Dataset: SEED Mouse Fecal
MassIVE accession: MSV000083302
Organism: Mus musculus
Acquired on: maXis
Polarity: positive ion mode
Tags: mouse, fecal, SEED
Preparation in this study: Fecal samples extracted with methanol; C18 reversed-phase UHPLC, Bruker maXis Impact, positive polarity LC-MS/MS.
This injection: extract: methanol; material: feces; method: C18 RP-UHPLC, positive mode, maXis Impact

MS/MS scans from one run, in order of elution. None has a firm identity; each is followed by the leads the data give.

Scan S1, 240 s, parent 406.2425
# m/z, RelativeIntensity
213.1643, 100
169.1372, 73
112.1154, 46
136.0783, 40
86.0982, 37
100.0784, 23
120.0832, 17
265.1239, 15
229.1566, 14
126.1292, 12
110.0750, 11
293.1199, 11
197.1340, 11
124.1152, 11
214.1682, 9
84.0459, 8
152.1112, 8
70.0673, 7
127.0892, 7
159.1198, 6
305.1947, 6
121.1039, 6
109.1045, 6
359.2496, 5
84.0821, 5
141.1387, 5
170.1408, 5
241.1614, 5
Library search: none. No formula scored well. Low-mass fragments fit 141.1387 C8H17N2+, 126.1292 C8H16N+, 86.0982 C5H12N+, 84.0821 C5H10N+, 84.0459 C4H6NO+, 70.0673 C4H8N+. Often a marker: 86.0982 (leucine or isoleucine immonium); isomers are possible.

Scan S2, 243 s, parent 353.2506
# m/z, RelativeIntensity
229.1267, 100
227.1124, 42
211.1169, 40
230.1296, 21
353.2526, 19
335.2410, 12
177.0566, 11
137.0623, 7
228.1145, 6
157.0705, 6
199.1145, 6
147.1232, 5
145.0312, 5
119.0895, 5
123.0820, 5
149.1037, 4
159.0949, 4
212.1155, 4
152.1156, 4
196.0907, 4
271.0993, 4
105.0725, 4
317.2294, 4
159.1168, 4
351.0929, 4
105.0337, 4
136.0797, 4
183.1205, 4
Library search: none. Ranked ion formulas (unconfirmed): C21H37O2S+ 0.24. Mass differences fit H2O to 335.2410.

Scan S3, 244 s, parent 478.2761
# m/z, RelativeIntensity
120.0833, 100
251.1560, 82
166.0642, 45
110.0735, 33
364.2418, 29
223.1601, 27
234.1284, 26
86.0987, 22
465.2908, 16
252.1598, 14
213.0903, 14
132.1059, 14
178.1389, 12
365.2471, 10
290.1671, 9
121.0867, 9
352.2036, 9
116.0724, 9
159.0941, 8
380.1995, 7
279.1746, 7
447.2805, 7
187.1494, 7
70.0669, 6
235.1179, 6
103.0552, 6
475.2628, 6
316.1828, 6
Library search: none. No formula scored well. Low-mass fragments fit 116.0724 C5H10NO2+, 86.0987 C5H12N+, 70.0669 C4H8N+. Often a marker: 86.0987 (leucine or isoleucine immonium); isomers are possible.

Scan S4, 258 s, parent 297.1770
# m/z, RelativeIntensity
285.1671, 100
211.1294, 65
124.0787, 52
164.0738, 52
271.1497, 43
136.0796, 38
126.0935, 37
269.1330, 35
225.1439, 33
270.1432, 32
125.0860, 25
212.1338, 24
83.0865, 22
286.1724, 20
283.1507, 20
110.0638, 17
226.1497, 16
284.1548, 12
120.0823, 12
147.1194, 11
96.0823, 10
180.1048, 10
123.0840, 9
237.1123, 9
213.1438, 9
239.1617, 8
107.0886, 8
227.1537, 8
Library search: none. No formula scored well. Low-mass fragments fit 126.0935 C7H12NO+, 96.0823 C6H10N+, 83.0865 C6H11+.

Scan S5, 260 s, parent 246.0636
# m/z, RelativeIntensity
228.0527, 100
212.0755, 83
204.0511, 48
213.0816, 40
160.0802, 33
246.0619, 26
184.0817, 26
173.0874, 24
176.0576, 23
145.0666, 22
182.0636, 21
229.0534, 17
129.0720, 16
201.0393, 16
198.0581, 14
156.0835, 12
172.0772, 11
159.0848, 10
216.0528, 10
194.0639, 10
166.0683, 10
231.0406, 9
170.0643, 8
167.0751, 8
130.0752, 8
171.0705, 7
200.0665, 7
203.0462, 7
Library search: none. Ranked ion formulas (unconfirmed): C10H16NO2S2+ 0.22. Mass differences fit H2O to 228.0527, H2S to 212.0755, C2H2O to 204.0511, CH4S to 198.0581.

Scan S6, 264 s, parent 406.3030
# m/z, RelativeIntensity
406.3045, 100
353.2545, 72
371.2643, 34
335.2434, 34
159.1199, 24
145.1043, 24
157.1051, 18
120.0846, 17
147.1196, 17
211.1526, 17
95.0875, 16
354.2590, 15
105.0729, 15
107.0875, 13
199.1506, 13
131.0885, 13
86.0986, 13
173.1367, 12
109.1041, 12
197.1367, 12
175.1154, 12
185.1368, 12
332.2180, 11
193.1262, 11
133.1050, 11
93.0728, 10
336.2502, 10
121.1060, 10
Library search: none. Ranked ion formulas (unconfirmed): C21H44NO4S+ 0.19. Mass differences fit H2O + NH3 to 371.2643. Low-mass fragments fit 107.0875 C8H11+, 95.0875 C7H11+, 86.0986 C5H12N+. Often a marker: 86.0986 (leucine or isoleucine immonium); isomers are possible.

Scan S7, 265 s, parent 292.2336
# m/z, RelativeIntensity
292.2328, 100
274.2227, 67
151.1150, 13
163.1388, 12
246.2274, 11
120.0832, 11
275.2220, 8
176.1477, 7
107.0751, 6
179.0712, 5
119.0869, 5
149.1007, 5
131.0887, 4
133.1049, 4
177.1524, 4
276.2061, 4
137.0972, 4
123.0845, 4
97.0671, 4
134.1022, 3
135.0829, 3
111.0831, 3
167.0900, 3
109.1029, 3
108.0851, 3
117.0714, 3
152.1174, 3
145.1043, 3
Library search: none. Ranked ion formulas (unconfirmed): C15H34NO2S+ 0.43. Mass differences fit H2O to 274.2227, CH2O2 to 246.2274.

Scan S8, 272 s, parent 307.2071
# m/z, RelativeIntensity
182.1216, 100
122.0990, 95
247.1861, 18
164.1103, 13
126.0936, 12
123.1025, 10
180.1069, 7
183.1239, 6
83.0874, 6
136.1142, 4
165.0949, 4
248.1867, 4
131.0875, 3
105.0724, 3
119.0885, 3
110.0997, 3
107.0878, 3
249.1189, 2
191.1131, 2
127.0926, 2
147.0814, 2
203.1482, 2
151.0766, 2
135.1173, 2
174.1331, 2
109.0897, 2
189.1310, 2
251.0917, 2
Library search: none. No formula scored well. Mass differences fit C2H4O2 to 247.1861. Low-mass fragments fit 126.0936 C7H12NO+, 83.0874 C6H11+.

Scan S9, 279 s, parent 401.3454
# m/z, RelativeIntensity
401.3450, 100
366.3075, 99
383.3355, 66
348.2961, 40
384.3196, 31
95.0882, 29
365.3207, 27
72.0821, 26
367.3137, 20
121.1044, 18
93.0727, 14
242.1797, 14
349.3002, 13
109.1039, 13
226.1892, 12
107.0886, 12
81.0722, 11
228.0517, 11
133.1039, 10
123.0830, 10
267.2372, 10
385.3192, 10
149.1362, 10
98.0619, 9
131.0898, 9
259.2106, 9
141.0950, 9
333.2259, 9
Tentative composition C27H45O2+. This scan alone may not settle the call.

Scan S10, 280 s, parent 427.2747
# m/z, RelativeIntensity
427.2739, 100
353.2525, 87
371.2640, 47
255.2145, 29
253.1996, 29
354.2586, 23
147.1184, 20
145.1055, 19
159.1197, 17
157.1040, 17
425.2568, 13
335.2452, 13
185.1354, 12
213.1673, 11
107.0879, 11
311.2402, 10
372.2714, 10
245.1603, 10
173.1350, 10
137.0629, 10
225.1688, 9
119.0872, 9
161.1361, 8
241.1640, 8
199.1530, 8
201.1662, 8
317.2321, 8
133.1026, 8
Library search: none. No formula scored well. Low-mass fragments fit 107.0879 C8H11+.

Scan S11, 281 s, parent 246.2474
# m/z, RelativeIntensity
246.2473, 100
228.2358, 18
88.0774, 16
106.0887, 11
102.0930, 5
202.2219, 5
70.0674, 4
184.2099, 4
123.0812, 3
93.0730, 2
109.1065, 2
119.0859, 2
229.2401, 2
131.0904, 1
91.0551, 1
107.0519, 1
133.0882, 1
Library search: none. No formula scored well. Mass differences fit H2O to 228.2358.

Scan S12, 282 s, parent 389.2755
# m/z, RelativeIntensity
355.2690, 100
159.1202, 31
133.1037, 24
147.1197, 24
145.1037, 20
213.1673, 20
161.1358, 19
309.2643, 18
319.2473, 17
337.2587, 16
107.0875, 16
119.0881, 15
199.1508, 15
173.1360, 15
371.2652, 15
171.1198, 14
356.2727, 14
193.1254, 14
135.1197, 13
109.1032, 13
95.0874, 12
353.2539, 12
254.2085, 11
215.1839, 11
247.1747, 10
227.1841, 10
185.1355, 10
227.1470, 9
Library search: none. Ranked ion formulas (unconfirmed): C21H41O4S+ 0.23. Mass differences fit H2O to 371.2652, 2 H2O to 353.2539. Low-mass fragments fit 109.1032 C8H13+, 107.0875 C8H11+, 95.0874 C7H11+.

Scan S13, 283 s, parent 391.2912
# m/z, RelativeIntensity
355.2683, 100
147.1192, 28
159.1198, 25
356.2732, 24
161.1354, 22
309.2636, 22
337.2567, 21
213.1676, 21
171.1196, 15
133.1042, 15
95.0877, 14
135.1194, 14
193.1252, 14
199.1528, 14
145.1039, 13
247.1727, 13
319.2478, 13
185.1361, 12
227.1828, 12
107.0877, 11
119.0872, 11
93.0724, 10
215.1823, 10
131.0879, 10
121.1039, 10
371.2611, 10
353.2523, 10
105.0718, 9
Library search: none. Ranked ion formulas (unconfirmed): C21H43O4S+ 0.13. Mass differences fit 2 H2O to 355.2683, 3 H2O to 337.2567. Low-mass fragments fit 107.0877 C8H11+, 95.0877 C7H11+.

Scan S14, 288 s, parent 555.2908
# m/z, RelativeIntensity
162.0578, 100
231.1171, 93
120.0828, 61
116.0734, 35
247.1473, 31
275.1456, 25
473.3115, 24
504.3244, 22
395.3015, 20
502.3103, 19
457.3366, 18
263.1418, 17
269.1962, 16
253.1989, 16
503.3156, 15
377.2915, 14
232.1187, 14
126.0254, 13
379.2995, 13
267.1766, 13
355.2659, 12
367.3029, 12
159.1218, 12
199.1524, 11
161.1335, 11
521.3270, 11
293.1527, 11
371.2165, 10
Tentative composition C29H39N4O7+. This scan alone may not settle the call. Some main peaks are unassigned, so the spectrum may be mixed.

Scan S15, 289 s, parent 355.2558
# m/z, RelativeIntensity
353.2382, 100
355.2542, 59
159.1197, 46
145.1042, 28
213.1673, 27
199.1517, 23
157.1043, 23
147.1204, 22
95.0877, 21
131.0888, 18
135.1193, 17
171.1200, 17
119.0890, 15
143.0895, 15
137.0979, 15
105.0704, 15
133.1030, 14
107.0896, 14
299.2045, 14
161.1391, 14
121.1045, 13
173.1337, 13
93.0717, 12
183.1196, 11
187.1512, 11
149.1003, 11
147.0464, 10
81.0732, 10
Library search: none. No formula scored well. Low-mass fragments fit 135.1193 C10H15+, 95.0877 C7H11+, 93.0717 C7H9+.
